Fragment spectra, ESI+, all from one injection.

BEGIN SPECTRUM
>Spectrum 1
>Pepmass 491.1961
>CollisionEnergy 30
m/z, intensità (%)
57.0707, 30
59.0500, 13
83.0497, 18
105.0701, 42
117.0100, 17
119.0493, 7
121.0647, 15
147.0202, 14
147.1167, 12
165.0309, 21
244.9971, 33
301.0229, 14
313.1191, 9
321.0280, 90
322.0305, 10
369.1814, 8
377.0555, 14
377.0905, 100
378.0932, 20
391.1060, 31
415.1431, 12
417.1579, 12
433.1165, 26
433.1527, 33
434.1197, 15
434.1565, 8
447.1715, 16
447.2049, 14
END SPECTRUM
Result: By mass alone: 147.1167 C11H15+, 121.0647 C8H9O+, 105.0701 C8H9+, 83.0497 C5H7O+. No formula scored well. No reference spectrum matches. Retention 3.9 min.

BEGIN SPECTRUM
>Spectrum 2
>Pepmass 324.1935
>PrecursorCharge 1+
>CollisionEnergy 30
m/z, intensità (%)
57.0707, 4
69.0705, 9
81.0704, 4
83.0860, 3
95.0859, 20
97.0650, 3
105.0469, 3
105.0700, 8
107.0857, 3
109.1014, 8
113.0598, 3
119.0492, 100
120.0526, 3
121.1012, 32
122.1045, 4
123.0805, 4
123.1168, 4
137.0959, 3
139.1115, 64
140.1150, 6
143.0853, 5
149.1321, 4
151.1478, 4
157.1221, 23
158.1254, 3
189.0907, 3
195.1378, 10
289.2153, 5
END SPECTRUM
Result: By mass alone: 121.1012 C9H13+, 109.1014 C8H13+, 105.0700 C8H9+, 95.0859 C7H11+, 69.0705 C5H9+. Formula candidates: C14H31NO5P+ (score 0.50, explains 84%). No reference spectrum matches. Retention 3.9 min.

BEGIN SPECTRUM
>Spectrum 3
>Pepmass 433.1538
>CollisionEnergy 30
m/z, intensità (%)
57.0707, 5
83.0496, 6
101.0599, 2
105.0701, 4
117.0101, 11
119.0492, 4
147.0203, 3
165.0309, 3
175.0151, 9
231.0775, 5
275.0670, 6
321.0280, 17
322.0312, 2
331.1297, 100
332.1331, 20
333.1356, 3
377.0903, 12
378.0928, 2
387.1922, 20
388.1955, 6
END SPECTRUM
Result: By mass alone: 83.0496 C5H7O+. No formula scored well. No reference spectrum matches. The spectrum may be mixed. Retention 3.9 min.

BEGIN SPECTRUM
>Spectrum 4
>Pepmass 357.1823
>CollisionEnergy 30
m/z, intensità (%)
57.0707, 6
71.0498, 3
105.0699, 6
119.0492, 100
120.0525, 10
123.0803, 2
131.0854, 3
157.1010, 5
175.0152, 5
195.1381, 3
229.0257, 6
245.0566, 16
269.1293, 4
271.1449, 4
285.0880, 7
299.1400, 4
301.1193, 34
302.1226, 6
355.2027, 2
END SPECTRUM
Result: Mass differences fit C4H8 to 301.1193. By mass alone: 105.0699 C8H9+. No formula scored well. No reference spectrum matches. The spectrum may be mixed. Retention 4.0 min.

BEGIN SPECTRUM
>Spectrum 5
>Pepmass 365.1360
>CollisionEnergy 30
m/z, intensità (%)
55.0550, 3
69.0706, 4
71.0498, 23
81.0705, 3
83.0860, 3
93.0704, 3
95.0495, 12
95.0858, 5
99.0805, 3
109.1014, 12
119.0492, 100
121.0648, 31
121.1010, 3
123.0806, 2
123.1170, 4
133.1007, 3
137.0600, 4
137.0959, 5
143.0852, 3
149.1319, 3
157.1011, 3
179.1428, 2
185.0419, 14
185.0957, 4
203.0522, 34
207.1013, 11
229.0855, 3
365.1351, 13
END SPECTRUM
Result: By mass alone: 121.0648 C8H9O+, 109.1014 C8H13+, 95.0495 C6H7O+, 71.0498 C4H7O+. No formula scored well. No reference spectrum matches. The spectrum may be mixed. Retention 4.0 min.

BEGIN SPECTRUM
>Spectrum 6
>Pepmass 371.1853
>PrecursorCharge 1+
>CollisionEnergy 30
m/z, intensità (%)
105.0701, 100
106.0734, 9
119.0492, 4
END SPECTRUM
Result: Likely formula C22H26O5 ([M+H]+, ion C22H27O5+). Confidence 0.74. Retention 4.0 min.
Peak assignments: 105.0701 C8H9+ | 119.0492 C8H7O+

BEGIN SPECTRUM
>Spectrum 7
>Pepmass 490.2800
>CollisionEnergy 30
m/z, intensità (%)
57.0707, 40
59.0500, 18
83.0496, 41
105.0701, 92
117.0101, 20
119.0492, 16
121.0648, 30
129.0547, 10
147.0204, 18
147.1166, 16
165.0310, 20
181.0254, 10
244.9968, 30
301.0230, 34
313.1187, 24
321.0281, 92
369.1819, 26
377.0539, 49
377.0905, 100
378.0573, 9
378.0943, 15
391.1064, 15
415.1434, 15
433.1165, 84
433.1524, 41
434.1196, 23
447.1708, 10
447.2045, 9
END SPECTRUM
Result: By mass alone: 147.1166 C11H15+, 129.0547 C6H9O3+, 121.0648 C8H9O+, 105.0701 C8H9+, 83.0496 C5H7O+. No formula scored well. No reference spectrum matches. The spectrum may be mixed. Retention 4.1 min.

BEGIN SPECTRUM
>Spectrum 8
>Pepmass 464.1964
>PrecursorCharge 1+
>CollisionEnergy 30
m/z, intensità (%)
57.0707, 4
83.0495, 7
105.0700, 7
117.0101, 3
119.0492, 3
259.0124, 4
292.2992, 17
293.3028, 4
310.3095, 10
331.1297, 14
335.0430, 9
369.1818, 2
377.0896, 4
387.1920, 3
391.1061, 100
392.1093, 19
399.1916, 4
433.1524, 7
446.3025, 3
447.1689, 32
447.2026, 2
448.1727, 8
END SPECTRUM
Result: By mass alone: 105.0700 C8H9+, 83.0495 C5H7O+. Formula candidates: C20H34NO9S+ (score 0.13, explains 65%). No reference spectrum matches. Retention 4.1 min.

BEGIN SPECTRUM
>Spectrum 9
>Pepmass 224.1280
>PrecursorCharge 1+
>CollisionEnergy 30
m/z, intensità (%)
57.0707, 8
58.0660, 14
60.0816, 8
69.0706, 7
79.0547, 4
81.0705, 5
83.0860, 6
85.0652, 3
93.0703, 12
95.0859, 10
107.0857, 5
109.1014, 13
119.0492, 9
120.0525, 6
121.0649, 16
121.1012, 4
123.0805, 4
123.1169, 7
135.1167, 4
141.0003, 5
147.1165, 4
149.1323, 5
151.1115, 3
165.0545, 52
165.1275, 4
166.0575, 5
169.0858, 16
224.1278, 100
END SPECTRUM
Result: Ion formula probably C12H18NO3+. Confidence 0.85. Retention 4.1 min.
Peak assignments: 57.0707 C4H9+ loss of C8H9NO3 | 58.0660 C3H8N+ loss of C9H10O3 | 60.0816 C3H10N+ loss of C9H8O3 | 69.0706 C5H9+ loss of C7H9NO3 | 79.0547 C6H7+ loss of C6H11NO3 | 81.0705 C6H9+ loss of C6H9NO3 | 83.0860 C6H11+ loss of C6H7NO3 | 85.0652 C5H9O+ loss of C7H9NO2 | 93.0703 C7H9+ loss of C5H9NO3 | 95.0859 C7H11+ loss of C5H7NO3 | 107.0857 C8H11+ loss of C4H7NO3 | 109.1014 C8H13+ loss of C4H5NO3 | 119.0492 C8H7O+ loss of C4H11NO2 | 121.0649 C8H9O+ loss of C4H9NO2 | 121.1012 C9H13+ loss of C3H5NO3 | 123.0805 C8H11O+ loss of C4H7NO2 | 135.1167 C10H15+ loss of C2H3NO3 | 147.1165 C11H15+ loss of CH3NO3 | 149.1323 C11H17+ loss of CHNO3 | 151.1115 C10H15O+ loss of C2H3NO2 | 165.0545 C9H9O3+ loss of C3H9N | 165.1275 C11H17O+ loss of CHNO2 | 169.0858 C9H13O3+ loss of C3H5N | 224.1278 precursor

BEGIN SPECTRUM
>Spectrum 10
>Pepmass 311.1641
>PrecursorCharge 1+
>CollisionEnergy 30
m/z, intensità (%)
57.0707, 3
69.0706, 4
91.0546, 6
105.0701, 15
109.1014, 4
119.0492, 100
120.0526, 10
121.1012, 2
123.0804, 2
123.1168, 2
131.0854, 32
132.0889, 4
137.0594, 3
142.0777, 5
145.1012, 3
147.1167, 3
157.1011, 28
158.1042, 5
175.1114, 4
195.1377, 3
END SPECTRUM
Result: Ion formula probably C20H23O3+. The call may need more than this one scan. Confidence 0.67. Retention 4.1 min.
Peak assignments: 91.0546 C7H7+ | 105.0701 C8H9+ | 119.0492 C8H7O+ loss of C12H16O2 | 131.0854 C10H11+ loss of C10H12O3 | 157.1011 C12H13+ loss of C8H10O3 | 175.1114 C12H15O+ loss of C8H8O2

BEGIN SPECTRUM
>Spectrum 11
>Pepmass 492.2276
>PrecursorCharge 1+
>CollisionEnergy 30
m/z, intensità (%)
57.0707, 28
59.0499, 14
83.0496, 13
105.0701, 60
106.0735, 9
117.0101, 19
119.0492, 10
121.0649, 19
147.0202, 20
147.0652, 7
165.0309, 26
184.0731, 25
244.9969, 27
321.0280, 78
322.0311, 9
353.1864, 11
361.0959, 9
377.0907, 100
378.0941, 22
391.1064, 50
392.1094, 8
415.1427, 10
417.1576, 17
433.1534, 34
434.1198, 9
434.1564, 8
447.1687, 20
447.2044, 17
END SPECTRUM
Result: By mass alone: 121.0649 C8H9O+, 105.0701 C8H9+, 83.0496 C5H7O+. No formula scored well. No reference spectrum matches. Retention 4.1 min.

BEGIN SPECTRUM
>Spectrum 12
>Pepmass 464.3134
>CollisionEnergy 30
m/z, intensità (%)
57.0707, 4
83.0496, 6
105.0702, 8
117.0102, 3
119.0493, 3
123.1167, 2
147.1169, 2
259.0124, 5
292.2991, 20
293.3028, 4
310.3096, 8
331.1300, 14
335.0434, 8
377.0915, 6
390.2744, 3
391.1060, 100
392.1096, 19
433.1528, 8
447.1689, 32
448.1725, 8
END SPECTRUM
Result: Ion formula probably C23H47NO6P+. The call may need more than this one scan. Some main peaks are unassigned, so the spectrum may be mixed. The spectrum may be mixed. Retention 4.1 min.

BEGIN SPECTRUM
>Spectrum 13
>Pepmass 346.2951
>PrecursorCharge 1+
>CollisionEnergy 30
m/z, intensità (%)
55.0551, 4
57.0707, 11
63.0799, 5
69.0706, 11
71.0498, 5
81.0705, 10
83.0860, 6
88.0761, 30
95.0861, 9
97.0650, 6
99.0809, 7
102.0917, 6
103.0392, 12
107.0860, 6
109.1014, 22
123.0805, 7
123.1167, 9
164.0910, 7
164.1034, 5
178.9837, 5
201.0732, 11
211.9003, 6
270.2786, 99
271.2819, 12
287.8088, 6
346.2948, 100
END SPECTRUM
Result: Ion formula probably C19H40NO4+. Retention 4.1 min.

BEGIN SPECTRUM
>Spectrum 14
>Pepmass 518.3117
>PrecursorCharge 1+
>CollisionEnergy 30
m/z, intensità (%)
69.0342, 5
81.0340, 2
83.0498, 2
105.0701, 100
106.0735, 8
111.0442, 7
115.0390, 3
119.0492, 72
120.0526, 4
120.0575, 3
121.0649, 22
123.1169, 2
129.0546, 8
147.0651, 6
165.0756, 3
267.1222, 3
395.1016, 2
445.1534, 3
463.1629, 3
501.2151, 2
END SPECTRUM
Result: Ion formula probably C29H44NO7+. The call may need more than this one scan. Confidence 0.57. Retention 4.1 min.
Peak assignments: 69.0342 C4H5O+ | 105.0701 C8H9+ | 111.0442 C6H7O2+ | 119.0492 C8H7O+ | 121.0649 C8H9O+ | 129.0546 C6H9O3+ | 147.0651 C6H11O4+

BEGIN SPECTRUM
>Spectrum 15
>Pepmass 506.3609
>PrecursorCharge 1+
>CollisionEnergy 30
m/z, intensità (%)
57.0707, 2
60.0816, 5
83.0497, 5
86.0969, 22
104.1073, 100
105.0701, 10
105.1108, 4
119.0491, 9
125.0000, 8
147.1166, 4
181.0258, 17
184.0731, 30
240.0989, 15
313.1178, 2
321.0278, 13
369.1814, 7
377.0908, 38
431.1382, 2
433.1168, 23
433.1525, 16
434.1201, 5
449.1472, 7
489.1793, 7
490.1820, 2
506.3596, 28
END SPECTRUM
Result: Probably LPC O-18:2, C26H52NO6P, as [M+H]+. Confidence 0.76. Retention 4.1 min.
Peak assignments: 60.0816 C3H10N+ | 83.0497 C5H7O+ | 86.0969 C5H12N+ | 104.1073 C5H14NO+ | 105.0701 C8H9+ | 119.0491 C8H7O+ | 125.0000 C2H6O4P+ | 181.0258 C5H10O5P+ | 184.0731 C5H15NO4P+ | 506.3596 precursor

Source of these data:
Source: Cricetulus griseus
Instrument: Thermo Q Exactive Orbitrap
Study design: Lipidomics of Golgi membrane from Chinese hamster ovary cells to detect short acyl chain phosphatidylcholines. The finding suggests how short phosphatidic acid and diacylglycerol could be generated for COPI vesicle fission. Only one run is present, so there is no comparison.
Sample metadata: material: Golgi membrane from CHO cells; extract: acidified chloroform/methanol (1:2); chromatography: Reversed phase; ACQUITY BEH C8 column (2.1 × 100 mm, 1.7 µm); Golgi membrane sample
Dataset: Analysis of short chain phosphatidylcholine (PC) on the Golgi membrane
